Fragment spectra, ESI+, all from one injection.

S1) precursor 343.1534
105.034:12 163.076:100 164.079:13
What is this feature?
Tentatively Di(propylene glycol) dibenzoate, CC(COCC(C)OC(=O)c1ccccc1)OC(=O)c1ccccc1 (C20H22O5, [M+H]+). Class: Benzene and substituted derivatives. (p = 0.61). RT = 6.0 min.
Ranked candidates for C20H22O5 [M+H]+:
- Di(propylene glycol) dibenzoate, CC(COCC(C)OC(=O)c1ccccc1)OC(=O)c1ccccc1 (61%)
- 2-(2-benzoyloxypropoxy)propyl benzoate, CC(COC(=O)c1ccccc1)OCC(C)OC(=O)c1ccccc1 (11%)
- 3-(3-benzoyloxypropoxy)propyl benzoate, O=C(OCCCOCCCOC(=O)c1ccccc1)c1ccccc1 (10%)
- 2-(1-benzoyloxypropan-2-yloxy)propyl benzoate, CC(COC(=O)c1ccccc1)OC(C)COC(=O)c1ccccc1 (9%)
- other (9%)
Peak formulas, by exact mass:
- 163.076 = C10H11O2+
- 105.034 = C7H5O+

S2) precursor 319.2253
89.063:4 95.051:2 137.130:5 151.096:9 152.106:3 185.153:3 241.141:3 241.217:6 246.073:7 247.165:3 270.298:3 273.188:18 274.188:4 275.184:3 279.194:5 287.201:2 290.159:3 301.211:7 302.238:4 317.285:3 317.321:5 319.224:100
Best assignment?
The ion is C20H31O3+. This scan alone may not settle the call. RT = 5.9 min

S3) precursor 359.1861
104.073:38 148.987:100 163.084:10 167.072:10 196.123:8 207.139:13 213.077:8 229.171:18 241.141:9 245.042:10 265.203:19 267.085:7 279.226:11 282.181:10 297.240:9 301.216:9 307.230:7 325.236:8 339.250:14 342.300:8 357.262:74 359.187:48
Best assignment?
Best ion formula, uncertain: C16H32NaO5S+. This scan alone may not settle the call. RT = 5.9 min

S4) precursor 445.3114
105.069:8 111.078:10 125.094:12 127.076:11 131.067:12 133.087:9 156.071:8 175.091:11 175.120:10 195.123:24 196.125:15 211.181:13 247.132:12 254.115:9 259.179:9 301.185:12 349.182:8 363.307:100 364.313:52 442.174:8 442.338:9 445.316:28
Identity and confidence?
Best ion formula, uncertain: C22H46NaO7+. Another ion of the same compound would help confirm this. RT = 6.0 min

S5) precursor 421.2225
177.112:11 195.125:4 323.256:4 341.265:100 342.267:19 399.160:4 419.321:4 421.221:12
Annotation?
Best ion formula, uncertain: C18H38NaO7S+. This scan alone may not settle the call. (p = 0.82). RT = 6.0 min.
Ranked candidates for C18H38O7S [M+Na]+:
- 2-[2-(2-dodecoxyethoxy)ethoxy]ethyl hydrogen sulfate, CCCCCCCCCCCCOCCOCCOCCOS(=O)(=O)O (29%)
- 9,10,18-trihydroxyoctadecan-8-yl hydrogen sulfate, CCCCCCCC(OS(=O)(=O)O)C(O)C(O)CCCCCCCCO (4%)
- other (67%)
Peak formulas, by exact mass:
- 421.221 = precursor
- 341.265 = C18H38NaO4+ (loss of SO3)
- 323.256 = C18H36NaO3+ (loss of H2O4S)
- 177.112 = C8H17O4+

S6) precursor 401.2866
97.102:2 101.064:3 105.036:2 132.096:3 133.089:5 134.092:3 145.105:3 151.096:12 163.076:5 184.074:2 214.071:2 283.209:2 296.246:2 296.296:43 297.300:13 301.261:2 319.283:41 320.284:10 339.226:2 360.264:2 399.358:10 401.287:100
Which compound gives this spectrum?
Best ion formula, uncertain: C20H42NaO6+. Another ion of the same compound would help confirm this. RT = 6.0 min

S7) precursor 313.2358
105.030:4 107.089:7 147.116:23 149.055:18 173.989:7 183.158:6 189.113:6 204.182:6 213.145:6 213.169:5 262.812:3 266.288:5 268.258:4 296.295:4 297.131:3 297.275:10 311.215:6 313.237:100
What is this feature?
The ion is C18H33O4+. This scan alone may not settle the call. RT = 6.0 min

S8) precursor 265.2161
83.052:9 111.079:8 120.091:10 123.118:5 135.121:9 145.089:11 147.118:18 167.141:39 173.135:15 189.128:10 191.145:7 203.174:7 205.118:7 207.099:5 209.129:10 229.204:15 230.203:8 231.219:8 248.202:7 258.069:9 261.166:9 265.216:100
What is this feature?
Best ion formula, uncertain: C17H29O2+. RT = 5.9 min

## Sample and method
Organism or sample type: Homo sapiens
Acquired on: maXis
Preparation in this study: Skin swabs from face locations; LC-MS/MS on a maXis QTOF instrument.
This injection: time: day 1, 8 hours after first use; treatment: Colgate facial cleanser; material: facial skin swab
Study: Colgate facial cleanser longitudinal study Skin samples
